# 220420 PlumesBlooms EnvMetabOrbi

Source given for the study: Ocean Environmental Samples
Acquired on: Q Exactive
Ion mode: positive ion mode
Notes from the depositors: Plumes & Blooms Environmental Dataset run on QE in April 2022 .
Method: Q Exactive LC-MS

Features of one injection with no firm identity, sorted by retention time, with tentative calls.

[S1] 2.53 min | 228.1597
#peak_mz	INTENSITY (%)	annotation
228.1589	100	C12H22NO3+ (precursor)
210.1477	7
210.1120	7
210.0763	16
196.0970	3
192.0654	5
186.1490	8	C10H20NO2+
182.0812	8
168.1386	4	C10H18NO+
168.1020	4	C9H14NO2+
168.0654	3
142.0865	5	C7H12NO2+
138.1279	9	C9H16N+
136.0758	3
124.0760	3	C7H10NO+
116.0707	4	C5H10NO2+
100.0758	12	C5H10NO+
98.0966	3	C6H12N+
Identity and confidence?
Ion C12H22NO3+, likely [M+H]+ of C12H21NO3; structure open.

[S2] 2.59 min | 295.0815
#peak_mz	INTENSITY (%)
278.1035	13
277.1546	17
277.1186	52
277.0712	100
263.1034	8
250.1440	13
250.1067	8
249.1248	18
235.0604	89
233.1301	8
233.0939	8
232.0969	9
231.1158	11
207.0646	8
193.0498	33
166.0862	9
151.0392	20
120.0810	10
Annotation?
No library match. No formula scored well. Neutral losses: H2O to 277.0712, C2H4O2 to 235.0604. Small ions: 120.0810 C8H10N+.

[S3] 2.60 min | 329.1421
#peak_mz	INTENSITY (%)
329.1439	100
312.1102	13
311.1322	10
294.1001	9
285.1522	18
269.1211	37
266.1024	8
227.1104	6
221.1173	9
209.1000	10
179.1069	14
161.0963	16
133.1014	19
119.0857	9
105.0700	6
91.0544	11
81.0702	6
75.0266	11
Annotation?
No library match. Formula candidates: C16H25O5S+ 0.85. Top candidate: [M+H]+ of C16H24O5S. Under C16H25O5S+: assigned ions: 311.1322 C16H23O4S+, 285.1522 C15H25O3S+, 269.1211 C14H21O3S+, 227.1104 C12H19O2S+, 221.1173 C13H17O3+, 209.1000 C12H17OS+, 179.1069 C11H15O2+, 161.0963 C11H13O+, 119.0857 C9H11+, 105.0700 C8H9+, 91.0544 C7H7+, 81.0702 C6H9+, 75.0266 C3H7S+. Neutral losses: H2O to 311.1322, CO2 to 285.1522, C2H4O2 to 269.1211.

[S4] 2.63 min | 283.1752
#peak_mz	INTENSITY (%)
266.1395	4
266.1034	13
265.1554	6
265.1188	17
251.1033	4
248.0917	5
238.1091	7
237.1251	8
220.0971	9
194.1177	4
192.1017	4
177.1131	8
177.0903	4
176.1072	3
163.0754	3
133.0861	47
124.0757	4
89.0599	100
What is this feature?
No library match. Formula candidates: C12H27O7+ 0.15. Small ions: 89.0599 C4H9O2+.

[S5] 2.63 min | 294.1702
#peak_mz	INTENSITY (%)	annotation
294.1704	100	C16H24NO4+ (precursor)
277.1187	4
276.1600	6	C16H22NO3+
276.1241	5
276.0872	4
258.1119	2
248.1671	3
241.1067	2
230.1544	3	C15H20NO+
230.1180	2	C14H16NO2+
221.1174	6	C13H17O3+
203.1066	3	C13H15O2+
179.1067	2	C11H15O2+
165.0911	2	C10H13O2+
165.0546	2	C9H9O3+
161.0961	3	C11H13O+
111.0442	2	C6H7O2+
96.0808	4	C6H10N+
Annotation?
Tentative composition C16H24NO4+.

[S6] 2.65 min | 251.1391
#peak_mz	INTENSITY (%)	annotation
251.1393	100	C13H19N2O3+ (precursor)
234.1124	8	C13H16NO3+
233.1286	31	C13H17N2O2+
233.0922	50
219.1128	2	C12H15N2O2+
215.1181	25	C13H15N2O+
215.0830	14
207.1133	3	C11H15N2O2+
206.1178	5	C12H16NO2+
206.0808	2
205.1348	6
205.1009	4
162.0915	2	C10H12NO+
150.0776	4
140.0707	13	C7H10NO2+
122.0600	4	C7H8NO+
109.0286	3	C6H5O2+
81.0702	2	C6H9+
Best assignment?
Ion C13H19N2O3+, likely [M+H]+ of C13H18N2O3; structure open.

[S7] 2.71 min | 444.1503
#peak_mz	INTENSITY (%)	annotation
427.1204	49
409.1554	27
409.1093	100
391.1412	49
391.1019	80	C19H19O9+
381.1175	43	C18H21O9+
373.1292	37
373.0913	30	C19H17O8+
363.1453	26
363.1078	66	C18H19O8+
345.1342	37
345.0970	58	C18H17O7+
327.1234	36
327.0865	26	C18H15O6+
317.1023	31	C17H17O6+
299.1284	29	C18H19O4+
299.0918	29	C17H15O5+
243.1016	24	C15H15O3+
Which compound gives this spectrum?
Ion C19H26NO11+, likely [M+NH4]+ of C19H22O11; structure open.

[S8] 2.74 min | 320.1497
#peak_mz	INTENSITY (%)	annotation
320.1504	100	C17H22NO5+ (precursor)
302.1151	16	C17H18O5+•
285.1329	3
285.0972	9
276.1600	11	C16H22NO3+
267.1227	5	C14H19O5+
267.0867	7
258.1493	27	C16H20NO2+
257.1015	4
249.1119	3	C14H17O4+
240.1391	4	C16H18NO+
239.0917	7	C12H15O5+
230.1543	65	C15H20NO+
221.0803	4	C12H13O4+
202.1591	5	C14H20N+
202.1229	9	C13H16NO+
193.0861	3	C11H13O3+
146.0448	4	C5H8NO4+
Which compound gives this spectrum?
Ion C17H22NO5+, likely [M+H]+ of C17H21NO5; structure open.

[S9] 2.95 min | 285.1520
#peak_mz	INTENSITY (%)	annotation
285.1522	100	C15H25O3S+ (precursor)
268.1172	4
225.1311	13	C13H21OS+
195.1380	3	C12H19O2+
177.1275	3	C12H17O+
159.1170	4	C12H15+
152.0652	3	C9H12S+•
149.0964	2	C10H13O+
133.1013	2
131.0856	3	C10H11+
119.0857	13	C9H11+
117.0700	2	C9H9+
113.0597	2	C6H9O2+
111.0805	2	C7H11O+
107.0856	2	C8H11+
97.0649	4	C6H9O+
93.0700	3	C7H9+
91.0543	5	C7H7+
What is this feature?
Tentative composition C15H25O3S+.

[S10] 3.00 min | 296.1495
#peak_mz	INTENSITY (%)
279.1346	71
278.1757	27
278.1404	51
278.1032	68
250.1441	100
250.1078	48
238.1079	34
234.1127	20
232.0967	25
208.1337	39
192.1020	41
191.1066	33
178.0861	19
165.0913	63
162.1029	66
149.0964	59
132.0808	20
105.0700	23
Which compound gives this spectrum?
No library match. No formula scored well. Neutral losses: CH2O2 to 250.1441, C2H6O to 250.1078. Small ions: 165.0913 C10H13O2+, 162.1029 C9H12N3+, 149.0964 C10H13O+, 132.0808 C9H10N+, 105.0700 C8H9+.

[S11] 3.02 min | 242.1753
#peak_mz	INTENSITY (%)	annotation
242.1753	100	C13H24NO3+ (precursor)
225.0753	1
224.1645	5	C13H22NO2+
224.1270	1
224.0922	3
210.0762	1
196.0965	2
182.1169	1	C10H16NO2+
182.0812	2
168.0654	1
164.0703	1
150.0912	1
138.1279	11	C9H16N+
124.0759	1	C7H10NO+
100.0758	17	C5H10NO+
98.0966	2	C6H12N+
84.0810	2	C5H10N+
81.0701	1	C6H9+
Annotation?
Ion C13H24NO3+, likely [M+H]+ of C13H23NO3; structure open.

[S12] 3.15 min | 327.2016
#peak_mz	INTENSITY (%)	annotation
327.1988	19	C14H31O8+ (precursor)
310.1274	22
309.1433	10
309.1049	4
292.1184	13
291.1269	4
264.1238	7
263.0882	4
245.1175	5
217.0863	4
203.1063	4
189.0909	4
177.1128	9	C8H17O4+
175.0755	4
133.0861	55
124.0759	5
89.0599	100	C4H9O2+
87.0443	4	C4H7O2+
What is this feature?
Tentatively heptaethylene glycol, OCCOCCOCCOCCOCCOCCOCCO or a related isomer (C14H30O8, [M+H]+).
Candidates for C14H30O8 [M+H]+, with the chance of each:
heptaethylene glycol, OCCOCCOCCOCCOCCOCCOCCO: 0.14
not listed: 0.86

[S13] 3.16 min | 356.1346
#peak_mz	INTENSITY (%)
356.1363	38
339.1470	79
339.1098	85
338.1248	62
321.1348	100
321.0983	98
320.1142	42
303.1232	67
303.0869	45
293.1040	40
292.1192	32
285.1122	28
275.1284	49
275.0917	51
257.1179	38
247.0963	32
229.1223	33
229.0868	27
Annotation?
Composition C16H22NO8+; not identified further.

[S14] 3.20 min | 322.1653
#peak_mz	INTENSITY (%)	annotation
322.1652	100	C17H24NO5+ (precursor)
305.1495	5
305.1124	4
304.1554	6	C17H22NO4+
304.1201	8
286.1087	3
276.1605	3	C16H22NO3+
276.1242	6	C15H18NO4+
269.1383	6	C14H21O5+
269.1021	5
258.1123	3	C15H16NO3+
251.1285	3	C14H19O4+
241.1070	3	C12H17O5+
230.1538	3	C15H20NO+
209.0807	3	C11H13O4+
154.0863	4	C8H12NO2+
109.0648	3	C7H9O+
95.0493	3	C6H7O+
What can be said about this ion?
Ion C17H24NO5+, likely [M+H]+ of C17H23NO5; structure open.

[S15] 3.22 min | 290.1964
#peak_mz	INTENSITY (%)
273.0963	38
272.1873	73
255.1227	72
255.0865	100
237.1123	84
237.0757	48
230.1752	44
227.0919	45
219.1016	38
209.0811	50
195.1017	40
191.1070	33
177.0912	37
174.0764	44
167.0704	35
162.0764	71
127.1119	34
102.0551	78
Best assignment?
Ion C14H28NO5+, likely [M+H]+ of C14H27NO5; structure open.

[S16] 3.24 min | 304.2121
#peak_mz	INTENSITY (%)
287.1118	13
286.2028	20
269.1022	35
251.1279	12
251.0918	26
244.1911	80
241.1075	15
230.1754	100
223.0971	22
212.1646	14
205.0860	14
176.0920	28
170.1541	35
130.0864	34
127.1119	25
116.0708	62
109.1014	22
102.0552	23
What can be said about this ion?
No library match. Formula candidates: C15H30NO5+ 0.86. Top candidate: [M+H]+ of C15H29NO5. Under C15H30NO5+: fragment formulas: 244.1911 C13H26NO3+, 230.1754 C12H24NO3+, 212.1646 C12H22NO2+, 176.0920 C7H14NO4+, 170.1541 C10H20NO+, 130.0864 C6H12NO2+, 127.1119 C8H15O+, 116.0708 C5H10NO2+, 109.1014 C8H13+, 102.0552 C4H8NO2+. Neutral losses: H2O to 286.2028, C2H4O2 to 244.1911.

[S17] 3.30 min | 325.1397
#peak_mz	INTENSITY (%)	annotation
325.1388	73	C15H21N2O6+ (precursor)
308.1137	31	C15H18NO6+
307.1658	15
307.1280	53
293.1498	12
293.1133	20	C14H17N2O5+
290.1033	17	C15H16NO5+
289.1142	17
280.1174	13	C14H18NO5+
279.1333	16	C14H19N2O4+
275.1032	11	C14H15N2O4+
262.1079	17	C14H16NO4+
261.1179	12
201.0906	11	C13H13O2+
183.0767	85	C8H11N2O3+
173.0964	13	C12H13O+
140.0708	100	C7H10NO2+
124.0759	21	C7H10NO+
What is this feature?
Composition C15H21N2O6+; not identified further. A better scan would help confirm this.

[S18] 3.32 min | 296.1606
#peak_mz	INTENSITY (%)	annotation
296.1603	100	C14H22N3O4+ (precursor)
279.1322	2
278.1765	1
278.1430	3
278.1029	3
264.0852	1
260.1296	1
260.0931	1
250.1080	1	C13H16NO4+
236.1286	1	C13H18NO3+
236.0915	1	C12H14NO4+
234.1115	1
232.0967	1	C13H14NO3+
218.0812	1	C12H12NO3+
162.1029	20	C9H12N3+
147.0801	1	C10H11O+
124.0758	1	C7H10NO+
115.0392	1	C5H7O3+
Which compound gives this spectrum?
Tentative composition C14H22N3O4+. Another ion of the same compound would help confirm this.

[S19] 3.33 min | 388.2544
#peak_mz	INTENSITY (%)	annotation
371.2280	26	C16H35O9+
353.1236	7
335.1127	6
307.1179	5
289.1075	4
283.1756	4
177.1124	19	C8H17O4+ (piece *CCOCCOCCOCCO)
133.0861	70
89.0599	100	C4H9O2+ (piece *CCOCCO)
87.0443	4	C4H7O2+
Identity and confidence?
[M+NH4]+ of C16H34O9, probably Octaethylene glycol, OCCOCCOCCOCCOCCOCCOCCOCCO. Class: Organooxygen compounds.
Candidates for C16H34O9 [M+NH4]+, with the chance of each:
Octaethylene glycol, OCCOCCOCCOCCOCCOCCOCCOCCO: 0.88
not listed: 0.12

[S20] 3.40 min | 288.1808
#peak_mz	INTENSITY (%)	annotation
271.1179	7
253.1073	10
235.0969	6
207.1021	4	C12H15O3+
174.0763	100	C7H12NO4+
102.0551	14	C4H8NO2+
What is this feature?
Tentative composition C14H26NO5+.

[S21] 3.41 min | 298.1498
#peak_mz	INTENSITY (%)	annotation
281.1234	4	C11H21O8+
235.1175	4	C10H19O6+
223.1178	9	C9H19O6+
161.0811	5	C7H13O4+
117.0547	100	C5H9O3+
103.0754	20	C5H11O2+
103.0391	15	C4H7O3+
What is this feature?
Tentatively COC(=O)COCCOCCOCCOCC(=O)O (C11H20O8, [M+NH4]+). Class: Carboxylic acids and derivatives.
Candidates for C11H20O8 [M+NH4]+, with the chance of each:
COC(=O)COCCOCCOCCOCC(=O)O: 0.57
not listed: 0.43

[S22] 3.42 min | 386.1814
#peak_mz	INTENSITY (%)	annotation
369.1560	37
369.1189	55
351.1448	81	C18H23O7+
351.1078	100
333.1339	74	C18H21O6+
333.0968	61
323.1496	23	C17H23O6+
323.1130	47	C16H19O7+
315.1228	43	C18H19O5+
305.1387	49	C17H21O5+
305.1023	66	C16H17O6+
287.1279	60	C17H19O4+
287.0918	40	C16H15O5+
277.1074	23	C15H17O5+
269.1176	23	C17H17O3+
259.0969	33	C15H15O4+
231.1015	24
215.1074	24
What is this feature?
Ion C18H28NO8+, likely [M+NH4]+ of C18H24O8; structure open.

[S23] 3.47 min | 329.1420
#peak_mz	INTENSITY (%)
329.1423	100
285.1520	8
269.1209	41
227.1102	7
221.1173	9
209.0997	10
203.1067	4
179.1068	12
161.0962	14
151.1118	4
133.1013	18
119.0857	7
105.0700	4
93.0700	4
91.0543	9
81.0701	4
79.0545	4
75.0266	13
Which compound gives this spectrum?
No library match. Formula candidates: C16H25O5S+ 0.87. Under C16H25O5S+: main product ions: 285.1520 C15H25O3S+, 269.1209 C14H21O3S+, 227.1102 C12H19O2S+, 221.1173 C13H17O3+, 209.0997 C12H17OS+, 203.1067 C13H15O2+, 179.1068 C11H15O2+, 161.0962 C11H13O+, 151.1118 C10H15O+, 119.0857 C9H11+, 105.0700 C8H9+, 93.0700 C7H9+, 91.0543 C7H7+, 81.0701 C6H9+, 79.0545 C6H7+, 75.0266 C3H7S+. Neutral losses: CO2 to 285.1520, C2H4O2 to 269.1209.

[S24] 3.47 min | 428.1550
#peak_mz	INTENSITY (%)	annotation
411.1232	57
393.1563	64
393.1186	100	C19H21O9+
375.1448	70
375.1073	71	C19H19O8+
365.1228	51	C18H21O8+
357.1340	39
357.0967	26	C19H17O7+
347.1499	42
347.1126	68	C18H19O7+
329.1389	48
329.1021	41	C18H17O6+
319.1180	29	C17H19O6+
311.1281	27
301.1436	24	C18H21O4+
301.1075	38	C17H17O5+
283.1330	23	C18H19O3+
273.1124	24	C16H17O4+
Identity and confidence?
Ion C19H26NO10+, likely [M+NH4]+ of C19H22O10; structure open.

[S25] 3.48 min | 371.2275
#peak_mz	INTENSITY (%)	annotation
354.1609	8
354.1229	15
353.1226	7
336.1499	8
336.1129	16
335.1108	7
318.1407	7
318.1023	6
308.1160	8
307.1201	6
290.1083	7
289.1084	9
243.1019	7
201.0911	7	C13H13O2+
177.1126	11	C8H17O4+
173.0961	6	C12H13O+
133.0861	55
89.0599	100	C4H9O2+
Best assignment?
Tentatively Octaethylene glycol, OCCOCCOCCOCCOCCOCCOCCOCCO (C16H34O9, [M+H]+).
Candidates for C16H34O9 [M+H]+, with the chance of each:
Octaethylene glycol, OCCOCCOCCOCCOCCOCCOCCOCCO: 0.64
not listed: 0.36
